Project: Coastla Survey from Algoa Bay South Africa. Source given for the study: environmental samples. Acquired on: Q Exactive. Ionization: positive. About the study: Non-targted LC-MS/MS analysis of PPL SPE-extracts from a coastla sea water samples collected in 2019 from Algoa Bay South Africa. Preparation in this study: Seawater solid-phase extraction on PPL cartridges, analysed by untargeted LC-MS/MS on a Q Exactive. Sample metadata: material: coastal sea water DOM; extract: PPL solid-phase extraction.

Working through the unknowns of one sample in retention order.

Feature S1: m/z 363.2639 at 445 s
81.0708: 77 (C6H9+)
93.0709: 95 (C7H9+)
95.0861: 127 (C7H11+)
105.0707: 78 (C8H9+)
107.0860: 88 (C8H11+)
109.0649: 85 (C7H9O+)
119.0863: 79 (C9H11+)
121.1013: 136 (C9H13+)
133.1011: 95 (C10H13+)
135.0802: 87 (C9H11O+)
147.1176: 80 (C11H15+)
159.1171: 89 (C12H15+)
257.2258: 100
285.2216: 85 (C20H29O+ loss of CH6N2O2)
299.1644: 84
317.2574: 146
345.1699: 182
363.2657: 999 (precursor)
-> Ion formula probably C21H35N2O3+. (p = 0.60)

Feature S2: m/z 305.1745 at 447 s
159.1169: 250 (C12H15+)
161.0960: 257 (C11H13O+)
167.0706: 191 (C9H11O3+)
195.1018: 212 (C11H15O3+)
201.1277: 223 (C14H17O+)
203.1065: 185 (C13H15O2+)
205.1221: 201 (C13H17O2+)
219.1377: 488 (C14H19O2+ loss of C4H6O2)
227.1432: 214 (C16H19O+ loss of C2H6O3)
245.1533: 409 (C16H21O2+ loss of C2H4O2)
247.1327: 336 (C15H19O3+ loss of C3H6O)
259.1693: 222 (C17H23O2+ loss of CH2O2)
263.1638: 309 (C16H23O3+ loss of C2H2O)
269.0922: 690
269.1530: 228
287.1023: 742
287.1649: 378 (C18H23O3+ loss of H2O)
305.1742: 999 (precursor)
-> The ion is C18H25O4+. (p = 1.00)

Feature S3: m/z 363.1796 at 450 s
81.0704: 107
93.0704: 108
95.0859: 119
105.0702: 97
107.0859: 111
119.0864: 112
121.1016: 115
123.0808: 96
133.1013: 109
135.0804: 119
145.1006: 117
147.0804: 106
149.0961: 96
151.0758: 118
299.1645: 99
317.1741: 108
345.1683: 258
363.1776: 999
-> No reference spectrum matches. No formula scored well. Mass differences fit CH2O2 to 317.1741, CH2O2 + H2O to 299.1645. Low-mass fragments fit 151.0758 C9H11O2+, 149.0961 C10H13O+, 135.0804 C9H11O+, 133.1013 C10H13+, 123.0808 C8H11O+, 121.1016 C9H13+, 107.0859 C8H11+, 105.0702 C8H9+, 95.0859 C7H11+, 93.0704 C7H9+, 81.0704 C6H9+.

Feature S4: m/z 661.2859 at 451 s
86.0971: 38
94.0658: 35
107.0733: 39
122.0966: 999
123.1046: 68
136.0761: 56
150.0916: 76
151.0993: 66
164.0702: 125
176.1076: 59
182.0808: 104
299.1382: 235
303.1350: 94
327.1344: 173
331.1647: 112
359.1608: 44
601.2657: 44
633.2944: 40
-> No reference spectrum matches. No formula scored well. Low-mass fragments fit 150.0916 C9H12NO+, 136.0761 C8H10NO+, 122.0966 C8H12N+.

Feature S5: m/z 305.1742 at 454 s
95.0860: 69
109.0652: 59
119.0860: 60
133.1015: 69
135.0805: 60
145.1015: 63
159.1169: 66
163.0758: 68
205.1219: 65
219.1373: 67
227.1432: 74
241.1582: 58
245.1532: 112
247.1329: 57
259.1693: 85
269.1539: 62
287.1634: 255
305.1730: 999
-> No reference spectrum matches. No formula scored well. Mass differences fit H2O to 287.1634, CH2O2 to 259.1693, C2H4O2 to 245.1532, C6H10O4 to 159.1169. Low-mass fragments fit 159.1169 C12H15+, 145.1015 C11H13+, 135.0805 C9H11O+, 133.1015 C10H13+, 119.0860 C9H11+, 109.0652 C7H9O+, 95.0860 C7H11+.

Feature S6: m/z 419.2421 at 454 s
93.0703: 146 (C7H9+)
105.0705: 178 (C8H9+)
107.0859: 201 (C8H11+)
109.0653: 154 (C7H9O+)
119.0857: 177 (C9H11+)
121.1016: 181 (C9H13+)
123.0809: 147 (C8H11O+)
133.1013: 182 (C10H13+)
145.1013: 166 (C11H13+)
157.1011: 230 (C12H13+)
159.1171: 147 (C12H15+)
283.1707: 206 (C19H23O2+)
285.1847: 160 (C19H25O2+)
315.1578: 374
365.2115: 153 (C24H29O3+ loss of 3 H2O)
383.2228: 265 (C24H31O4+ loss of 2 H2O)
401.2349: 488
419.2430: 999 (precursor)
-> The ion is C24H35O6+. (p = 0.96)

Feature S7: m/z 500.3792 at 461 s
81.0704: 44 (C6H9+)
95.0860: 39
97.0654: 28
99.0807: 47 (C6H11O+)
101.0959: 32
109.0650: 33
115.0755: 122 (C6H11O2+)
117.0912: 999 (C6H13O2+)
123.0812: 51 (C8H11O+)
175.1328: 476 (C9H19O3+)
179.1066: 29
190.1089: 48
233.1749: 148 (C12H25O4+)
251.1276: 78 (C14H19O4+)
251.1841: 38
291.2171: 44
309.2264: 29
483.3519: 59
-> Likely PPG (8), CC(O)COC(C)COC(C)COC(C)COC(C)COC(C)COC(C)COC(C)CO (C24H50O9, [M+NH4]+). Class: Organooxygen compounds. (p = 0.75).
Chance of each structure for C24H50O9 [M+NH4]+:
PPG (8), CC(O)COC(C)COC(C)COC(C)COC(C)COC(C)COC(C)COC(C)CO: 75%
OCCCOCCCOCCCOCCCOCCCOCCCOCCCOCCCO: 5%
CC(O)COC(C)COC(C)COC(C)COCC(C)OCC(C)OCC(C)OCC(C)O: 4%
something else: 16%

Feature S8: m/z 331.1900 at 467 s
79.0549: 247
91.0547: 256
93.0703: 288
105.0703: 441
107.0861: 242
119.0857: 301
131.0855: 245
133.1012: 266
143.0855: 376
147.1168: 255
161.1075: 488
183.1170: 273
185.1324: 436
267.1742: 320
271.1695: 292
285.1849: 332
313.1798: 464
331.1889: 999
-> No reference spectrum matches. No formula scored well. Mass differences fit H2O to 313.1798, CH2O2 to 285.1849, CH2O2 + H2O to 267.1742, C6H10O4 to 185.1324. Low-mass fragments fit 161.1075 C10H13N2+, 147.1168 C11H15+, 143.0855 C11H11+, 133.1012 C10H13+, 131.0855 C10H11+, 119.0857 C9H11+, 107.0861 C8H11+, 105.0703 C8H9+, 93.0703 C7H9+, 91.0547 C7H7+, 79.0549 C6H7+. Possible markers: 91.0547 (benzyl or tropylium).

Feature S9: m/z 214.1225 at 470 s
95.0495: 27
95.0860: 49 (C7H11+)
102.0916: 98
130.0651: 272 (C9H8N+ loss of C5H8O)
143.0851: 32 (C11H11+ loss of C3H5NO)
144.0812: 26
146.0598: 130 (C9H8NO+ loss of C5H8)
148.0759: 118 (C9H10NO+ loss of C5H6)
158.0599: 746 (C10H8NO+ loss of C4H8)
169.0974: 27
171.1031: 30
172.0757: 409 (C11H10NO+ loss of C3H6)
172.1115: 38 (C12H14N+ loss of C2H2O)
176.0708: 58
186.1276: 85 (C13H16N+ loss of CO)
198.9819: 32
199.0992: 48
214.1224: 999 (precursor)
-> The ion is C14H16NO+. This scan alone may not settle the call. (p = 0.97)

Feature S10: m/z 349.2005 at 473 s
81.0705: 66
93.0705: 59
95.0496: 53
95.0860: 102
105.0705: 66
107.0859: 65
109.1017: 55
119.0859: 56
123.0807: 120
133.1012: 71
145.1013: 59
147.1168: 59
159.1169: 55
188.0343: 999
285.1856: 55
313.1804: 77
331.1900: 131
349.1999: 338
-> The ion is C20H29O5+. Much of the strong signal is not assigned to this ion.

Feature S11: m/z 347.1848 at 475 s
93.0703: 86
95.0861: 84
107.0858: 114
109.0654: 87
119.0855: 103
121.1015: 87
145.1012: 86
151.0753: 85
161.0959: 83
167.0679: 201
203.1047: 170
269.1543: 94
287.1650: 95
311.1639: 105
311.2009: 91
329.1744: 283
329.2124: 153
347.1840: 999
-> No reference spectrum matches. No formula scored well. Mass differences fit H2O to 329.1744, 2 H2O to 311.1639, C2H4O2 to 287.1650. Low-mass fragments fit 145.1012 C11H13+, 121.1015 C9H13+, 119.0855 C9H11+, 109.0654 C7H9O+, 107.0858 C8H11+, 95.0861 C7H11+, 93.0703 C7H9+.

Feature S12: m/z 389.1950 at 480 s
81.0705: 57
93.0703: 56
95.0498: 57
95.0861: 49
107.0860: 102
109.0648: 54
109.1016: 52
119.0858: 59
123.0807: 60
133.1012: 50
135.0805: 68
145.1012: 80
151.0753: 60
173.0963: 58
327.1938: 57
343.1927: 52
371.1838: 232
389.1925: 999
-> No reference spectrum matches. No formula scored well. Low-mass fragments fit 145.1012 C11H13+, 135.0805 C9H11O+, 133.1012 C10H13+, 123.0807 C8H11O+, 119.0858 C9H11+, 109.1016 C8H13+, 109.0648 C7H9O+, 107.0860 C8H11+, 95.0861 C7H11+, 95.0498 C6H7O+, 93.0703 C7H9+, 81.0705 C6H9+.

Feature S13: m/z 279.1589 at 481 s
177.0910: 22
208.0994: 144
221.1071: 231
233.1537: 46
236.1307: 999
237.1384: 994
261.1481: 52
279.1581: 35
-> The ion is C16H23O4+. This scan alone may not settle the call. Much of the strong signal is not assigned to this ion.

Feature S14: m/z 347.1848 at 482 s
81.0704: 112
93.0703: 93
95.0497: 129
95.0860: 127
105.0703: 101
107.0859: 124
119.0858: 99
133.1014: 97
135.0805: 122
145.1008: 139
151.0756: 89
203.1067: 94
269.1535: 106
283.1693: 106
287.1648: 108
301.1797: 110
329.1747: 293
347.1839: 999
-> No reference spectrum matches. No formula scored well. Mass differences fit H2O to 329.1747, CH2O2 to 301.1797, C2H4O2 to 287.1648, CH2O2 + H2O to 283.1693. Low-mass fragments fit 135.0805 C9H11O+, 133.1014 C10H13+, 119.0858 C9H11+, 107.0859 C8H11+, 105.0703 C8H9+, 95.0860 C7H11+, 95.0497 C6H7O+, 93.0703 C7H9+, 81.0704 C6H9+.

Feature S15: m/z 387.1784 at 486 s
93.0705: 53 (C7H9+)
95.0499: 54 (C6H7O+)
95.0862: 69 (C7H11+)
107.0860: 53 (C8H11+)
109.0652: 50 (C7H9O+)
109.1016: 64 (C8H13+)
119.0859: 64 (C9H11+)
121.0650: 64 (C8H9O+)
121.1016: 55 (C9H13+)
133.1013: 82 (C10H13+)
137.0966: 52 (C9H13O+)
203.1054: 58 (C11H16NaO2+)
207.0634: 95 (C9H12NaO4+)
282.1860: 68
343.1890: 69 (C19H28NaO4+ loss of CO2)
369.1688: 134 (C20H26NaO5+ loss of H2O)
369.2084: 57
387.1776: 999 (precursor)
-> Ion C20H28NaO6+, likely [M+Na]+ of C20H28O6; structure open. This scan alone may not settle the call. (p = 0.75)

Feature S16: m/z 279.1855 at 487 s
81.0704: 55 (C6H9+)
95.0862: 56 (C7H11+)
109.1016: 63 (C8H13+)
121.1015: 53 (C9H13+)
145.1011: 79 (C11H13+)
173.1330: 70 (C13H17+)
208.0996: 153 (C14H12N2+•)
215.1434: 81
219.0569: 57
219.1382: 78
221.1070: 203 (C15H13N2+ loss of C4H10)
233.1173: 54
233.1537: 142
236.1308: 999 (C16H16N2+•)
237.1385: 981 (C16H17N2+ loss of C3H6)
243.1376: 60
261.1490: 125
279.1865: 434 (precursor)
-> Ion C19H23N2+, likely [M+H]+ of C19H22N2; structure open. (p = 0.84).
Chance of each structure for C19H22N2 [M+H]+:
CCN(c1ccc(-c2cc3ccccc3[nH]2)cc1)C(C)C (in silico): 10%
something else: 90%

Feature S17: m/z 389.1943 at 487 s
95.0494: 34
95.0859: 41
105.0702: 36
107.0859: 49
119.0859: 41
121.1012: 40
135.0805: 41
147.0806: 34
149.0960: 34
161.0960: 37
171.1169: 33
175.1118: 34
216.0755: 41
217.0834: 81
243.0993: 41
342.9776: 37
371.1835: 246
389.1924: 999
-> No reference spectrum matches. Formula candidates: C20H30NaO6+, score 0.22. Low-mass fragments fit 171.1169 C13H15+, 161.0960 C11H13O+, 149.0960 C10H13O+, 135.0805 C9H11O+, 121.1012 C9H13+, 119.0859 C9H11+, 107.0859 C8H11+, 105.0702 C8H9+, 95.0859 C7H11+, 95.0494 C6H7O+.

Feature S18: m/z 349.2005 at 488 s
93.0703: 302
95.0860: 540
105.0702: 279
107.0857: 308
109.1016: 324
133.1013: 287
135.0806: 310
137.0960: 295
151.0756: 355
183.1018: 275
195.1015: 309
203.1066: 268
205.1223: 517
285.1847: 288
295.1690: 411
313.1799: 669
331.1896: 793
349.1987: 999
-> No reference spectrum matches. No formula scored well. Mass differences fit 2 H2O to 313.1799, 3 H2O to 295.1690, CH2O2 + H2O to 285.1847. Low-mass fragments fit 137.0960 C9H13O+, 135.0806 C9H11O+, 133.1013 C10H13+, 109.1016 C8H13+, 107.0857 C8H11+, 105.0702 C8H9+, 95.0860 C7H11+, 93.0703 C7H9+.

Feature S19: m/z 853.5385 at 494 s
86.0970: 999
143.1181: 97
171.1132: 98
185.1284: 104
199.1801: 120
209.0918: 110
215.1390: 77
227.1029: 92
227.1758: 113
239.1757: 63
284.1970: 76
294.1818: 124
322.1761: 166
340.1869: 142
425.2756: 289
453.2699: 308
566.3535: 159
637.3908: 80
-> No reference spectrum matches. No formula scored well. Low-mass fragments fit 171.1132 C8H15N2O2+, 143.1181 C7H15N2O+, 86.0970 C5H12N+. Possible markers: 86.0970 (leucine or isoleucine immonium).

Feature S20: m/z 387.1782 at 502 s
81.0705: 79 (C6H9+)
93.0703: 55 (C7H9+)
95.0861: 86 (C7H11+)
105.0702: 46 (C8H9+)
107.0860: 62 (C8H11+)
109.1016: 46 (C8H13+)
119.0859: 77 (C9H11+)
121.1016: 78 (C9H13+)
123.0807: 85 (C8H11O+)
133.1014: 92 (C10H13+)
135.0808: 54 (C9H11O+)
147.0803: 55 (C10H11O+)
171.1172: 59 (C13H15+)
173.0968: 63 (C12H13O+)
343.1880: 185 (C19H28NaO4+ loss of CO2)
369.1695: 87
369.2088: 46
387.1765: 999 (precursor)
-> Ion formula probably C20H28NaO6+. (p = 0.63)

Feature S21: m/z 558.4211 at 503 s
93.0703: 21
95.0862: 21
97.0654: 21
99.0808: 54 (C6H11O+)
109.1014: 31
115.0756: 129 (C6H11O2+)
117.0913: 999 (C6H13O2+)
175.1329: 448 (C9H19O3+)
210.2489: 20
232.1163: 23
233.1741: 118
496.7964: 20
541.3979: 33
-> [M+NH4]+ of C27H56O10; best candidate, uncertain: PPG (9), CC(O)COC(C)COC(C)COC(C)COC(C)COC(C)COC(C)COC(C)COC(C)CO. Class: Organooxygen compounds. (p = 0.66).
Chance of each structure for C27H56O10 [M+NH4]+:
PPG (9), CC(O)COC(C)COC(C)COC(C)COC(C)COC(C)COC(C)COC(C)COC(C)CO: 66%
something else: 34%

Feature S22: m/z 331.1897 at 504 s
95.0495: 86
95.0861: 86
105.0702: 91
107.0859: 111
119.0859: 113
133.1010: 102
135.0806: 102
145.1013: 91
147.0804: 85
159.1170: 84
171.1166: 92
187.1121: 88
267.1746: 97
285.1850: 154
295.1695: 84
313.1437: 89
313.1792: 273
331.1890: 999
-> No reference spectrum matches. No formula scored well. Mass differences fit H2O to 313.1792, 2 H2O to 295.1695, CH2O2 to 285.1850, CH2O2 + H2O to 267.1746. Low-mass fragments fit 171.1166 C13H15+, 159.1170 C12H15+, 145.1013 C11H13+, 135.0806 C9H11O+, 133.1010 C10H13+, 119.0859 C9H11+, 107.0859 C8H11+, 105.0702 C8H9+, 95.0861 C7H11+, 95.0495 C6H7O+.

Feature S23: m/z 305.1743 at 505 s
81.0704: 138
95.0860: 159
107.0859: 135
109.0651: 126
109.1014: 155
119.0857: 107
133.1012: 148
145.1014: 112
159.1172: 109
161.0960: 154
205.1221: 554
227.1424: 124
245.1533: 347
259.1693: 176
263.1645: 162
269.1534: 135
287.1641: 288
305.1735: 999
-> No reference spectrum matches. No formula scored well. Mass differences fit H2O to 287.1641, C2H2O to 263.1645, CH2O2 to 259.1693, C2H4O2 to 245.1533. Low-mass fragments fit 159.1172 C12H15+, 145.1014 C11H13+, 133.1012 C10H13+, 119.0857 C9H11+, 109.1014 C8H13+, 109.0651 C7H9O+, 107.0859 C8H11+, 95.0860 C7H11+, 81.0704 C6H9+.

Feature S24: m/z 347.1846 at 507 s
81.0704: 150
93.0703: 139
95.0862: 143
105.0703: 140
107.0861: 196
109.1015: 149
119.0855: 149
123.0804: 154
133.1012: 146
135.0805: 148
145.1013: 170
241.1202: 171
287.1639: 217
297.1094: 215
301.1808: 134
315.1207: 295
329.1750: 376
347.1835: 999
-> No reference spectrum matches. No formula scored well. Mass differences fit H2O to 329.1750, CH2O2 to 301.1808, C2H4O2 to 287.1639. Low-mass fragments fit 145.1013 C11H13+, 135.0805 C9H11O+, 133.1012 C10H13+, 123.0804 C8H11O+, 119.0855 C9H11+, 109.1015 C8H13+, 107.0861 C8H11+, 105.0703 C8H9+, 95.0862 C7H11+, 93.0703 C7H9+, 81.0704 C6H9+.

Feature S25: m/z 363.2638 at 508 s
95.0859: 143 (C7H11+)
107.0858: 95 (C8H11+)
109.1015: 164 (C8H13+)
121.1015: 127 (C9H13+)
133.1013: 75 (C10H13+)
135.1168: 75 (C10H15+)
139.1118: 91 (C9H15O+)
147.1167: 108 (C11H15+)
163.1480: 75 (C12H19+)
191.1795: 117 (C14H23+)
203.1795: 238 (C15H23+)
221.1898: 117 (C15H25O+)
231.2107: 256 (C17H27+)
238.2163: 90 (C15H28NO+)
246.1852: 130 (C16H24NO+)
273.2214: 98 (C19H29O+ loss of C2H6N2O2)
281.2217: 85
363.2637: 999 (precursor)
-> Ion formula probably C21H35N2O3+. (p = 0.65)
